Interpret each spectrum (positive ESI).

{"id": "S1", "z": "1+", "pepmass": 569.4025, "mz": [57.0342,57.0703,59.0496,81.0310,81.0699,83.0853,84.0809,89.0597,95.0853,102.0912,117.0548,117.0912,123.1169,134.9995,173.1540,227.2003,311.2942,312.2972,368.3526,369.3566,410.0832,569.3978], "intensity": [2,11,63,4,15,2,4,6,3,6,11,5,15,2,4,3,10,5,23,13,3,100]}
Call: Small ions: 123.1169 C9H15+, 117.0912 C6H13O2+, 117.0548 C5H9O3+, 102.0912 C5H12NO+, 89.0597 C4H9O2+, 81.0699 C6H9+, 59.0496 C3H7O+, 57.0703 C4H9+. tR 525 s.

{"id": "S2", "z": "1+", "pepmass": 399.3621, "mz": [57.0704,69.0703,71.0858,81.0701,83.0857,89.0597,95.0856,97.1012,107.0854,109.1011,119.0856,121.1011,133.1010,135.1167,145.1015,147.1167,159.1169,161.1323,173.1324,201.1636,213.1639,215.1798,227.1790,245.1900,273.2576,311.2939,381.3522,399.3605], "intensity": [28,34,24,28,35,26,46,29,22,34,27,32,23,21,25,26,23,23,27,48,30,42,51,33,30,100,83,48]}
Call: Mass differences fit H2O to 381.3522. Ion formula C28H47O+; adduct and structure open. Likely class: Steroids and steroid derivatives. tR 514 s.
Possible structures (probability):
- CC(C)C(C)CCC(C)C1CCC2C3CCC4CC(=O)CCC4(C)C3CC(O)C12C as [M+H-H2O]+: 0.07
- ergosta-5,7-dien-3betabeta-ol, CC(C)C(C)CCC(C)C1CCC2C3=CC=C4CC(O)CCC4(C)C3CCC21C as [M+H]+: 0.05
- other: 0.88

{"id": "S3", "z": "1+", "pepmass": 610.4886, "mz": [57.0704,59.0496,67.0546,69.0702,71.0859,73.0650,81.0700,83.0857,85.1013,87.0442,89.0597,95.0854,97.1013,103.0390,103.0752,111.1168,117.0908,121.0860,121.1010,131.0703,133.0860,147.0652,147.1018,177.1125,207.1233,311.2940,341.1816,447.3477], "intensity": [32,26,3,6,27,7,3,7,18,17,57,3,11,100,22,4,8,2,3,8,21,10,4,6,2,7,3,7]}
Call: Fragments: 103.0390 C4H7O3+, 71.0859 C5H11+, 57.0704 C4H9+. Likely CCCCCCCCCCCCCCCCCCOCCOCCOCCOCCOCCOCCOCC(=O)O or a close isomer (C32H64O9, [M+NH4]+). tR 529 s.
Possible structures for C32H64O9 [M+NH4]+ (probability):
- CCCCCCCCCCCCCCCCCCOCCOCCOCCOCCOCCOCCOCC(=O)O: 0.71
- other: 0.29

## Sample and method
Sample origin: Homo sapiens
Mass spectrometer: Q Exactive
Study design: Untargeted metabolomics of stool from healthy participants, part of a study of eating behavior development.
Method: C18 RP-UHPLC, Q Exactive, positive mode
Clinical group: healthy
Material: stool
Extract: ethanol-water (9:1)
Project: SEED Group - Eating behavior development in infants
